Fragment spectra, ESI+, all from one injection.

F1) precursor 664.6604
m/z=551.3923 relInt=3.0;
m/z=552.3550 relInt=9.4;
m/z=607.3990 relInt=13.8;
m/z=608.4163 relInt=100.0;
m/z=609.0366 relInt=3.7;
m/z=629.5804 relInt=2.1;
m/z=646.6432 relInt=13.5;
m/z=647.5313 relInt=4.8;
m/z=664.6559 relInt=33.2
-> The ion is C43H86NO3+. A better scan would help confirm this. Much of the strong signal is not assigned to this ion. Retention 25.7 min.

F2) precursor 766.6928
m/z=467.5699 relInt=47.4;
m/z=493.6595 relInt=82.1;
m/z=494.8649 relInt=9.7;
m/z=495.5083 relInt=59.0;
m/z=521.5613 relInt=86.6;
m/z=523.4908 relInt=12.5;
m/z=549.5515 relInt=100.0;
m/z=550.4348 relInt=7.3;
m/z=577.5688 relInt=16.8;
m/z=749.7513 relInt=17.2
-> Ion formula probably C47H92NO6+. Retention 26.6 min.

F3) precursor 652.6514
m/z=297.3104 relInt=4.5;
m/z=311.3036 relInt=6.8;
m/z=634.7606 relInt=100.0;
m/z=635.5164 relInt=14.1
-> Ion formula probably C42H84NO3+. The selected precursor is its M+2 isotope peak. Retention 25.4 min.

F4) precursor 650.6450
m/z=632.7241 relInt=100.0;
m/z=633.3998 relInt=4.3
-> Ion formula probably C42H84NO3+. Much of the strong signal is not assigned to this ion. Retention 25.3 min.

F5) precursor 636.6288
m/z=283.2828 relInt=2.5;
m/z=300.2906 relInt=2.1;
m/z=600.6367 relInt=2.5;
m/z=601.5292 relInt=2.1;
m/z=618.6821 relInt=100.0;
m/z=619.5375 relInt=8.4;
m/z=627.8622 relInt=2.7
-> The ion is C41H82NO3+. A better scan would help confirm this. Much of the strong signal is not assigned to this ion. Retention 24.9 min.

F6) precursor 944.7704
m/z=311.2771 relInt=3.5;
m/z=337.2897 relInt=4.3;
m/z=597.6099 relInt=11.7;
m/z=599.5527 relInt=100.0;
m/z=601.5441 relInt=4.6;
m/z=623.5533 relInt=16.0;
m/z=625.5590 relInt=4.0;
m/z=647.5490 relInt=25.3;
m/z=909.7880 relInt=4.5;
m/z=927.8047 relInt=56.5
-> Ion formula probably C61H102NO6+. Retention 26.5 min.

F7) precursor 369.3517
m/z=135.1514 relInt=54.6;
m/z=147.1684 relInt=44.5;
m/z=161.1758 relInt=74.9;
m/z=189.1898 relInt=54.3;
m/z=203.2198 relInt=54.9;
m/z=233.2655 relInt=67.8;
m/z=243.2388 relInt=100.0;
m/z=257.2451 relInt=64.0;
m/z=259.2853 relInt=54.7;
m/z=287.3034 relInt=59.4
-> The ion is C27H45+. A better scan would help confirm this. Much of the strong signal is not assigned to this ion. Retention 25.8 min.

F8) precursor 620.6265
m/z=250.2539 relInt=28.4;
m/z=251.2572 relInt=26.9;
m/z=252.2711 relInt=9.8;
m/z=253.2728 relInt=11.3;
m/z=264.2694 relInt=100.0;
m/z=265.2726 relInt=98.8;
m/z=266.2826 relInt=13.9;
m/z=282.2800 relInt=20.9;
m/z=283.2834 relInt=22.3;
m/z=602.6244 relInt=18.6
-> Ion formula probably C41H80NO2+. The selected precursor is its M+2 isotope peak. Retention 25.0 min.

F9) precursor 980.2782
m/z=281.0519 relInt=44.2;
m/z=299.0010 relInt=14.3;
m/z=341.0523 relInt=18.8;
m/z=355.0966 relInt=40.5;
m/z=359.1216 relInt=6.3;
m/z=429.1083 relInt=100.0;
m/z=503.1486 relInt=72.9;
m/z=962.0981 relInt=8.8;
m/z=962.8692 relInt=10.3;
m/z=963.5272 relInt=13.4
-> Likely formula C45H51NO22 ([M+Na]+, ion C45H51NNaO22+). A better scan would help confirm this. Retention 24.8 min.
Peak formulas, by exact mass: m/z 429.1083 C11H25O17+ | m/z 355.0966 C23H15O4+ | m/z 299.0010 C9H8NaO10+ | m/z 281.0519 C9H13O10+

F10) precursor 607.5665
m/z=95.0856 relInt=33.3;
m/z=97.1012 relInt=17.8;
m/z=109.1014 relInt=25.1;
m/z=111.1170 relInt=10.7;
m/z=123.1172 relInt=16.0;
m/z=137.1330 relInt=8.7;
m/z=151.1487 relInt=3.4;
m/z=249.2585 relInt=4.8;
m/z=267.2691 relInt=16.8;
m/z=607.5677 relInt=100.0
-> The ion is C39H75O4+. Retention 25.0 min.
Peak formulas, by exact mass: m/z 607.5677 precursor | m/z 267.2691 C18H35O+ | m/z 249.2585 C18H33+ | m/z 151.1487 C11H19+ | m/z 137.1330 C10H17+ | m/z 123.1172 C9H15+ | m/z 111.1170 C8H15+ | m/z 109.1014 C8H13+ | m/z 97.1012 C7H13+ | m/z 95.0856 C7H11+

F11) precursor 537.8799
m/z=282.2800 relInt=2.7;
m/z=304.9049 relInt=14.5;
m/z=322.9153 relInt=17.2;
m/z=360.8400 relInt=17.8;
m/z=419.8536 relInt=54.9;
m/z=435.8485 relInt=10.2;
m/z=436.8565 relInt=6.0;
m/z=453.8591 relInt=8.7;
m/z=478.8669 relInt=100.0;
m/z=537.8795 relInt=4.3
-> Likely inorganic or metal-containing ion. Retention 25.0 min.

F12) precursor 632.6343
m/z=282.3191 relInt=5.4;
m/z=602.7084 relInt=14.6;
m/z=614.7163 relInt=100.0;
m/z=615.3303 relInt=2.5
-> Ion formula probably C42H82NO2+. A better scan would help confirm this. Much of the strong signal is not assigned to this ion. Retention 25.3 min.

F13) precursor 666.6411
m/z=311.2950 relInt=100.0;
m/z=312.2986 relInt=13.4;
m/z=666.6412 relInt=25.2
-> Ion formula probably C42H84NO4+. Retention 25.2 min.
Possible structures for C42H84NO4 [M]+ (probability): 0.30 dimethylbis[2-(octadecanoyloxy)ethyl]azanium, CCCCCCCCCCCCCCCCCC(=O)OCC[N+](C)(C)CCOC(=O)CCCCCCCCCCCCCCCCC | 0.70 other
Peak formulas, by exact mass: m/z 666.6412 precursor | m/z 311.2950 C20H39O2+

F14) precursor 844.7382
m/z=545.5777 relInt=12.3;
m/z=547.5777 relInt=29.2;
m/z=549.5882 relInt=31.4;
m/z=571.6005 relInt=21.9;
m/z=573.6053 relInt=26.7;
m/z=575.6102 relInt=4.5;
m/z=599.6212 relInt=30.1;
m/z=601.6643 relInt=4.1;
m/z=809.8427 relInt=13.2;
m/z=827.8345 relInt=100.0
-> The ion is C53H98NO6+. A better scan would help confirm this. Retention 26.9 min.

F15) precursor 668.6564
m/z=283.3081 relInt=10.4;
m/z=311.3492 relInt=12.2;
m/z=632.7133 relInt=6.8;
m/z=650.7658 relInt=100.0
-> The ion is C42H86NO4+. A better scan would help confirm this. Much of the strong signal is not assigned to this ion. Retention 24.9 min.

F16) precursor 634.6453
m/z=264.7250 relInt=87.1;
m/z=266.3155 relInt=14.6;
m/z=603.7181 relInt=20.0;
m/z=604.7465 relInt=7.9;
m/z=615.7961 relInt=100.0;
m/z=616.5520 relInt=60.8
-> Likely inorganic or metal-containing ion. Retention 25.3 min.

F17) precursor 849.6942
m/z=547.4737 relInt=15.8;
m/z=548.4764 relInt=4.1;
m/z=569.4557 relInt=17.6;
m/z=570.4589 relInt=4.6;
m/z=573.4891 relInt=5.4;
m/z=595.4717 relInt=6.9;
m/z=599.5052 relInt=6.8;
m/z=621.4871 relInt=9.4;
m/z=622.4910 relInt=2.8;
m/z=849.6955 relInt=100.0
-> Ion formula probably C53H94NaO6+. Retention 26.8 min.
Peak formulas, by exact mass: m/z 849.6955 precursor | m/z 621.4871 C39H66NaO4+ | m/z 599.5052 C39H67O4+ | m/z 573.4891 C37H65O4+ | m/z 547.4737 C35H63O4+

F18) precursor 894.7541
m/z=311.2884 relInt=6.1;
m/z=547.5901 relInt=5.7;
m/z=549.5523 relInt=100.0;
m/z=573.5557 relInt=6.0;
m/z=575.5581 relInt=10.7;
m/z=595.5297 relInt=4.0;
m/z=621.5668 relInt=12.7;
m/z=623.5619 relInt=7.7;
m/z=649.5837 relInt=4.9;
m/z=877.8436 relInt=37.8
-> Ion formula probably C57H100NO6+. A better scan would help confirm this. Retention 26.9 min.

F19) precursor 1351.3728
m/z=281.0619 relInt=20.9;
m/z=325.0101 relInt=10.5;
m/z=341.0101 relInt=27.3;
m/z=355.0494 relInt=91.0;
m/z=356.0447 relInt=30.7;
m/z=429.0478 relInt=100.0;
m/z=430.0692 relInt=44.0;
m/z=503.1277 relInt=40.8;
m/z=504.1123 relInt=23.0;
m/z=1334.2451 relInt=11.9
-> Likely siloxane background ion. A better scan would help confirm this. Retention 26.5 min.

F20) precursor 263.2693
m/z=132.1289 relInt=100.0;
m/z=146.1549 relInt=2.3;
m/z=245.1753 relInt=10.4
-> Ion formula probably C14H35N2O2+. A better scan would help confirm this. Much of the strong signal is not assigned to this ion. Retention 25.0 min.

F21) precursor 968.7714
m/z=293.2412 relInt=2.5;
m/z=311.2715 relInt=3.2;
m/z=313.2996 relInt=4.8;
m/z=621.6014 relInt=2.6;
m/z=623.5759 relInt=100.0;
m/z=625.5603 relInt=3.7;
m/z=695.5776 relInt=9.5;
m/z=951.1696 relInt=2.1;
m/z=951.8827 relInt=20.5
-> Ion formula probably C63H102NO6+. Retention 26.7 min.
Peak formulas, by exact mass: m/z 695.5776 C49H75O2+ | m/z 623.5759 C43H75O2+

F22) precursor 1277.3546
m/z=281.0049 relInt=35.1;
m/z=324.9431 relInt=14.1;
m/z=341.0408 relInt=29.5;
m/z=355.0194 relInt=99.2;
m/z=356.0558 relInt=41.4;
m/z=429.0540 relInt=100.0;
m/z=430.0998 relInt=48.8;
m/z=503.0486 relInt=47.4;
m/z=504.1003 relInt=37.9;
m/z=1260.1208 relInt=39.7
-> Likely siloxane background ion. A better scan would help confirm this. Retention 26.2 min.

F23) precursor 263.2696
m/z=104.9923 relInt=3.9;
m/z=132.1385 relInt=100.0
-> Ion formula probably C14H35N2O2+. Retention 26.3 min.
Peak formulas, by exact mass: m/z 132.1385 C7H18NO+

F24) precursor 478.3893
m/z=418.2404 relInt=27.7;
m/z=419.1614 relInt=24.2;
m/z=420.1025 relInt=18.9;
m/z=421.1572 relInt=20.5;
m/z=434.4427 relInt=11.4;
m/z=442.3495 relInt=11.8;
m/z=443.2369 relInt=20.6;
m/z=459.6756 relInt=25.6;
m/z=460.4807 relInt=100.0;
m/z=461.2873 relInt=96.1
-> Ion formula probably C29H52NO4+. A better scan would help confirm this. Retention 25.8 min.

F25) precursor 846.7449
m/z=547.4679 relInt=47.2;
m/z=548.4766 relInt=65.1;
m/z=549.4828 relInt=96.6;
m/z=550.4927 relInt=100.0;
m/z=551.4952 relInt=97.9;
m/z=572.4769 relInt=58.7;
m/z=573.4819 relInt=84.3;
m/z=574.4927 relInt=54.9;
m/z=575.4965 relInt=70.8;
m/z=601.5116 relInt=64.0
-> Ion formula probably C53H98NO6+. The selected precursor is its M+2 isotope peak. Retention 26.9 min.

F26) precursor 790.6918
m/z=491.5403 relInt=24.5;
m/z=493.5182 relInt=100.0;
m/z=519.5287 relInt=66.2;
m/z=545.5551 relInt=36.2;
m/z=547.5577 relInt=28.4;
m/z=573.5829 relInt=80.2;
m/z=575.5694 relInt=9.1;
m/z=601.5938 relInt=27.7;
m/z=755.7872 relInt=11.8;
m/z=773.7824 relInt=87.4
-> The ion is C49H92NO6+. A better scan would help confirm this. Retention 26.1 min.

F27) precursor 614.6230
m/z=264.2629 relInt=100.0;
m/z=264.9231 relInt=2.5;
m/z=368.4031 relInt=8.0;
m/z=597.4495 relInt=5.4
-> Ion formula probably C42H80NO+. A better scan would help confirm this. Much of the strong signal is not assigned to this ion. Retention 25.4 min.

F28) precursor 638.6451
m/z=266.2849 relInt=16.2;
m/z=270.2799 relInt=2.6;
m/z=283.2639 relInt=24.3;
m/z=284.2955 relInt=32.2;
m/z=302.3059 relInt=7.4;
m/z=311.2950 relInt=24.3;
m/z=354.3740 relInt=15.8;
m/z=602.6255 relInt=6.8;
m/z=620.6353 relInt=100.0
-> Probably Cer 41:0;O2, C41H83NO3, as [M+H]+. Retention 25.2 min.
Peak formulas, by exact mass: m/z 620.6353 C41H82NO2+ loss of H2O | m/z 602.6255 C41H80NO+ loss of 2 H2O | m/z 354.3740 C23H48NO+ | m/z 311.2950 C20H39O2+ | m/z 302.3059 C18H40NO2+ | m/z 284.2955 C18H38NO+ | m/z 283.2639 C18H35O2+ | m/z 266.2849 C18H36N+

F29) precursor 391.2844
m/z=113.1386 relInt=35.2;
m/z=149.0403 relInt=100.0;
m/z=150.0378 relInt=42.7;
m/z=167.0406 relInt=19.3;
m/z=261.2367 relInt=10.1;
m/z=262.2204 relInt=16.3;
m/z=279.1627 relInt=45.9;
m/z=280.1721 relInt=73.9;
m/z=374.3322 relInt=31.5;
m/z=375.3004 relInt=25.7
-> Ion formula probably C24H39O4+. A better scan would help confirm this. Much of the strong signal is not assigned to this ion. Retention 25.8 min.

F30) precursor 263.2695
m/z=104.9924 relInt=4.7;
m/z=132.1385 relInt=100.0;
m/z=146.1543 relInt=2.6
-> Ion formula probably C14H35N2O2+. Retention 25.6 min.
Peak formulas, by exact mass: m/z 132.1385 C7H18NO+

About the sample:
Source: Homo sapiens
Instrument: LTQ Velos ETD
Clinical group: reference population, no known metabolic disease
Material: blood plasma
Method: LC-MS/MS lipidomics positive mode
Project: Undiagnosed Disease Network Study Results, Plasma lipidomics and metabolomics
